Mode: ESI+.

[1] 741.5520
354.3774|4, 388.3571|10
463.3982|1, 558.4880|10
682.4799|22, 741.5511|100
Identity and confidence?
Ion C39H79N2NaO7P+, likely [M+Na]+ of C39H79N2O7P; structure open. RT = 5.6 min.
Assigned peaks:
  682.4799 C36H70NNaO7P+ (C3H9N lost)
  741.5511 C39H79N2NaO7P+ (precursor)

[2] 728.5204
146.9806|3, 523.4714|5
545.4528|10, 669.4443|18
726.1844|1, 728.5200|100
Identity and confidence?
Ion C38H76NNaO8P+, likely [M+Na]+ of C38H76NO8P; structure open. Class: Glycerophospholipids. RT = 6.1 min.
Assigned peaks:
  146.9806 C2H5NaO4P+
  669.4443 C35H67NaO8P+ (C3H9N lost)
  728.5200 C38H76NNaO8P+ (precursor)

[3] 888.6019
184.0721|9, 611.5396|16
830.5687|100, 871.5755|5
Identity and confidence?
Tentatively the lipid PI O-38:5 (C47H83O12P, [M+NH4]+). A better scan would help confirm this. RT = 5.8 min.
Assigned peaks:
  184.0721 C5H15NO4P+
  611.5396 C41H71O3+
  830.5687 C45H83O11P+•

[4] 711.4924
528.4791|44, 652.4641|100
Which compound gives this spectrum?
Best ion formula, uncertain: C42H67N2O7+. This ion alone may not settle the call. RT = 5.5 min.
Assigned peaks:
  528.4791 C35H62NO2+ (C7H5NO5 lost)
  652.4641 C41H64O6+•

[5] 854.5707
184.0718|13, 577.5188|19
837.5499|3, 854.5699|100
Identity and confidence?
Best ion formula, uncertain: C43H85NO13P+. RT = 5.7 min.
Assigned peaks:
  184.0718 C5H15NO4P+
  577.5188 C37H69O4+
  837.5499 C43H82O13P+ (NH3 lost)
  854.5699 C43H85NO13P+ (precursor)

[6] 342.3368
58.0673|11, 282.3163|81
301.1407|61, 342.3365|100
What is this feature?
Best ion formula, uncertain: C21H44NO2+. RT = 5.5 min.
Assigned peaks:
  282.3163 C19H40N+ (C2H4O2 lost)
  342.3365 C21H44NO2+ (precursor)

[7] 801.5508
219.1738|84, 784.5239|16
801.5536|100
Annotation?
Tentatively Irganox 3114, CC(C)(C)c1cc(Cn2c(=O)n(Cc3cc(C(C)(C)C)c(O)c(C(C)(C)C)c3)c(=O)n(Cc3cc(C(C)(C)C)c(O)c(C(C)(C)C)c3)c2=O)cc(C(C)(C)C)c1O (C48H69N3O6, [M+NH4]+). RT = 5.7 min.
Assigned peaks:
  219.1738 C15H23O+
  784.5239 C48H70N3O6+ (NH3 lost)
  801.5536 C48H73N4O6+ (precursor)
Candidates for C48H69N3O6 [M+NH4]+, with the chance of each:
  65% Irganox 3114, CC(C)(C)c1cc(Cn2c(=O)n(Cc3cc(C(C)(C)C)c(O)c(C(C)(C)C)c3)c(=O)n(Cc3cc(C(C)(C)C)c(O)c(C(C)(C)C)c3)c2=O)cc(C(C)(C)C)c1O
  35% other

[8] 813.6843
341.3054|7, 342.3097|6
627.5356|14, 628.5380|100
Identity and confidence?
Best ion formula, uncertain: C47H94N2O6P+. A better scan would help confirm this. RT = 6.0 min

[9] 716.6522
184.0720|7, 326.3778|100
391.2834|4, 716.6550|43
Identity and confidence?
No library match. Tentative formulas, best first: C46H86NO4+ (94% of fragment height). RT = 5.7 min

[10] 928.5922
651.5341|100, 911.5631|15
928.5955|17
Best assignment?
Tentatively the lipid PI 40:6 (C49H83O13P, [M+NH4]+). RT = 5.9 min.
Assigned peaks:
  911.5631 C49H84O13P+ (NH3 lost)
  928.5955 C49H87NO13P+ (precursor)

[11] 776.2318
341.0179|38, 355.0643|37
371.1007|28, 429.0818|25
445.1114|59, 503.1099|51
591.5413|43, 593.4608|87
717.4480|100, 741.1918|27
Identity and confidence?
Likely siloxane background ion. A better scan would help confirm this. RT = 5.6 min

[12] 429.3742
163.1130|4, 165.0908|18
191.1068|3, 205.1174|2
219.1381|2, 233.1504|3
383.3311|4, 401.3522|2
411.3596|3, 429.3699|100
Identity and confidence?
The ion is C29H49O2+. A better scan would help confirm this. RT = 5.5 min.
Assigned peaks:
  165.0908 C10H13O2+
  191.1068 C12H15O2+
  219.1381 C14H19O2+
  383.3311 C27H43O+ (C2H6O lost)
  411.3596 C29H47O+ (H2O lost)
  429.3699 C29H49O2+ (precursor)
Candidates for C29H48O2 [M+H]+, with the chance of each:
  24% Cc1c(C)c2c(c(C)c1O)C=CC(C)(CCCC(C)CCCC(C)CCCC(C)C)O2
  4% C=C(C)C(CCC(C)CCCC(C)C)CCC1(C)CCc2c(C)c(O)c(C)c(C)c2O1
  72% other

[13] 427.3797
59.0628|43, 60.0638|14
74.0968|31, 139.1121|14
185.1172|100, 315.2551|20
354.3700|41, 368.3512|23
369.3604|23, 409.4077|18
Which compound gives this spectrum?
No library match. Formula: undetermined. Low-mass fragments fit 139.1121 C9H15O+, 74.0968 C4H12N+. RT = 5.5 min

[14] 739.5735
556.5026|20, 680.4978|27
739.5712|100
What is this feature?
Ion C40H81N2NaO6P+, likely [M+Na]+ of C40H81N2O6P; structure open. Class: Sphingolipids. RT = 6.2 min.
Assigned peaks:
  680.4978 C37H72NNaO6P+ (C3H9N lost)
  739.5712 C40H81N2NaO6P+ (precursor)

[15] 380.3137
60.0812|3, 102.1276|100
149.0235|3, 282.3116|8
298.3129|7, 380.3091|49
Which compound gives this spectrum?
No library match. Tentative formulas, best first: C23H42NO3+ (50% of fragment height). Low-mass fragments fit 102.1276 C6H16N+. RT = 5.5 min

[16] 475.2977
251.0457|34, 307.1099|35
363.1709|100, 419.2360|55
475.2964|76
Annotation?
Tentatively bis(2,4-ditert-butylphenyl) hydrogen phosphate, CC(C)(C)c1ccc(OP(=O)(O)Oc2ccc(C(C)(C)C)cc2C(C)(C)C)c(C(C)(C)C)c1 (C28H43O4P, [M+H]+). RT = 5.7 min.
Assigned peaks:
  251.0457 C12H12O4P+
  307.1099 C16H20O4P+ (C12H24 lost)
  363.1709 C20H28O4P+ (C8H16 lost)
  419.2360 C24H36O4P+ (C4H8 lost)
  475.2964 C28H44O4P+ (precursor)
Candidates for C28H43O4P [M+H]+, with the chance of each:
  59% bis(2,4-ditert-butylphenyl) hydrogen phosphate, CC(C)(C)c1ccc(OP(=O)(O)Oc2ccc(C(C)(C)C)cc2C(C)(C)C)c(C(C)(C)C)c1
  41% other

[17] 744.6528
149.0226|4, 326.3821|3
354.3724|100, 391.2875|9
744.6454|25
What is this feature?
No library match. Tentative formulas, best first: C47H86NO5+ (78% of fragment height). RT = 5.7 min

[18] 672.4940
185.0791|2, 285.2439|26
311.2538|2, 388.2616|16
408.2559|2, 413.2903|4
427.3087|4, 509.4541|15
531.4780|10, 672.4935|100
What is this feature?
Ion C37H71NO7P+, likely [M+H]+ of C37H70NO7P; structure open. A better scan would help confirm this. RT = 6.1 min.
Assigned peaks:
  388.2616 C20H39NO4P+
  509.4541 C32H61O4+ (C5H10NO3P lost)
  531.4780 C35H63O3+ (C2H8NO4P lost)
  672.4935 C37H71NO7P+ (precursor)

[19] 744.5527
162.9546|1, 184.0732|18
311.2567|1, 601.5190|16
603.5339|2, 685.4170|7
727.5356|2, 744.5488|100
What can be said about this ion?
Best ion formula, uncertain: C41H79NO8P+. RT = 6.0 min.
Assigned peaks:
  184.0732 C5H15NO4P+
  601.5190 C39H69O4+ (C2H10NO4P lost)
  603.5339 C39H71O4+ (C2H8NO4P lost)
  744.5488 C41H79NO8P+ (precursor)

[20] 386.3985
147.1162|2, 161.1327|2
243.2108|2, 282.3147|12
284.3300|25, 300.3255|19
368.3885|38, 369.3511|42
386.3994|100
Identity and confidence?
The ion is C24H52NO2+. RT = 6.0 min.
Assigned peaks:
  282.3147 C19H40N+ (C5H12O2 lost)
  284.3300 C19H42N+ (C5H10O2 lost)
  300.3255 C19H42NO+ (C5H10O lost)
  368.3885 C24H50NO+ (H2O lost)
  386.3994 C24H52NO2+ (precursor)

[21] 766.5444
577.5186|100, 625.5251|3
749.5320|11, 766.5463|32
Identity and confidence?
Best ion formula, uncertain: C43H77NO8P+. A better scan would help confirm this. RT = 5.8 min.
Assigned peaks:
  577.5186 C37H69O4+ (C6H8NO4P lost)
  749.5320 C43H76NO7P+•

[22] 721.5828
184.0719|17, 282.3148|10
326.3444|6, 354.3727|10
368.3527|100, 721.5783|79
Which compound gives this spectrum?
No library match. Tentative formulas, best first: C39H82N2O7P+ (86% of fragment height). RT = 5.6 min

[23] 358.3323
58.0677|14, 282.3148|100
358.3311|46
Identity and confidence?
Best ion formula, uncertain: C21H44NO3+. RT = 5.5 min.
Assigned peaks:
  282.3148 C19H40N+ (C2H4O3 lost)
  358.3311 C21H44NO3+ (precursor)

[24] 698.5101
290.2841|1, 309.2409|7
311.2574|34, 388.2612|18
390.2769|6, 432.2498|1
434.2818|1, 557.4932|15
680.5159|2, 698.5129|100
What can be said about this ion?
Tentatively the lipid PE O-34:4 (C39H72NO7P, [M+H]+). RT = 6.3 min.
Assigned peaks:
  309.2409 C19H33O3+
  311.2574 C19H35O3+
  388.2612 C20H39NO4P+
  390.2769 C20H41NO4P+
  557.4932 C37H65O3+ (C2H8NO4P lost)
  698.5129 C39H73NO7P+ (precursor)

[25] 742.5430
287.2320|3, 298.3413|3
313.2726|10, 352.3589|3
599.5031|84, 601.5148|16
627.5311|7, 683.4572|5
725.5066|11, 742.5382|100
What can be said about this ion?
Tentatively CCCCCC=CCC=CCC=CCC=CCCCC(=O)OC(COC(=O)CCCCCCCCCCCCCCC)COP(=O)(O)OCC or a related isomer (C41H73O8P, [M+NH4]+). Class: Glycerophospholipids. RT = 5.9 min.
Assigned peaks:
  313.2726 C19H37O3+
  599.5031 C39H67O4+ (C2H10NO4P lost)
  601.5148 C39H69O4+ (C2H8NO4P lost)
  725.5066 C41H74O8P+ (NH3 lost)
  742.5382 C41H77NO8P+ (precursor)
Candidates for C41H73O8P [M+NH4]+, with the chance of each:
  50% CCCCCC=CCC=CCC=CCC=CCCCC(=O)OC(COC(=O)CCCCCCCCCCCCCCC)COP(=O)(O)OCC
  3% CCCCCC=CCC=CCC=CCC=CCCCC(=O)OCC(COP(=O)(O)OCC)OC(=O)CCCCCCCCCCCCCCC (in silico)
  47% other

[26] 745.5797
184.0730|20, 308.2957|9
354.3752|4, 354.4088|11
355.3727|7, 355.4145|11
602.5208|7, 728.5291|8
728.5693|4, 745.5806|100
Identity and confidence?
Best ion formula, uncertain: C41H82N2O7P+. A better scan would help confirm this. RT = 5.8 min.
Assigned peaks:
  184.0730 C5H15NO4P+
  308.2957 C20H38NO+
  354.4088 C24H52N+
  745.5806 C41H82N2O7P+ (precursor)

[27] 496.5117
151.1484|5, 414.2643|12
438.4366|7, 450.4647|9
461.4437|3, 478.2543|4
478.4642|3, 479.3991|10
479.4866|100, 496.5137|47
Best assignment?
Best ion formula, uncertain: C32H66NO2+. A better scan would help confirm this. RT = 5.7 min

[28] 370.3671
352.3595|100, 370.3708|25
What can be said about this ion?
The ion is C23H48NO2+. A better scan would help confirm this. RT = 5.8 min

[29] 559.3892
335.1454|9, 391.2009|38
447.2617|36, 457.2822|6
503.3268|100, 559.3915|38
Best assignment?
Ion C34H56O4P+, likely [M+H]+ of C34H55O4P; structure open. RT = 5.8 min.
Assigned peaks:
  391.2009 C22H32O4P+ (C12H24 lost)
  447.2617 C26H40O4P+ (C8H16 lost)
  503.3268 C30H48O4P+ (C4H8 lost)
  559.3915 C34H56O4P+ (precursor)

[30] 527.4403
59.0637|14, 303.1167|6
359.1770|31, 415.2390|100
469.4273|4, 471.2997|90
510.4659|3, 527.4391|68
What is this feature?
The ion is C30H59N2O5+. This ion alone may not settle the call. RT = 5.8 min

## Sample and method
Sample origin: Mus musculus
Study design: Male C57BL6 mice were fed control or high-fat diet, some given streptozotocin, and some switched back from high-fat to control chow (diet reversal). Plasma, sciatic nerve and dorsal root ganglia were collected at 16 or 24 weeks of age to study effects on neuropathy by lipidomics.
Material: sciatic nerve
Treatment: high-fat diet, diet reversed to control
Time: 24 weeks of age
Strain: C57BL/6
Project: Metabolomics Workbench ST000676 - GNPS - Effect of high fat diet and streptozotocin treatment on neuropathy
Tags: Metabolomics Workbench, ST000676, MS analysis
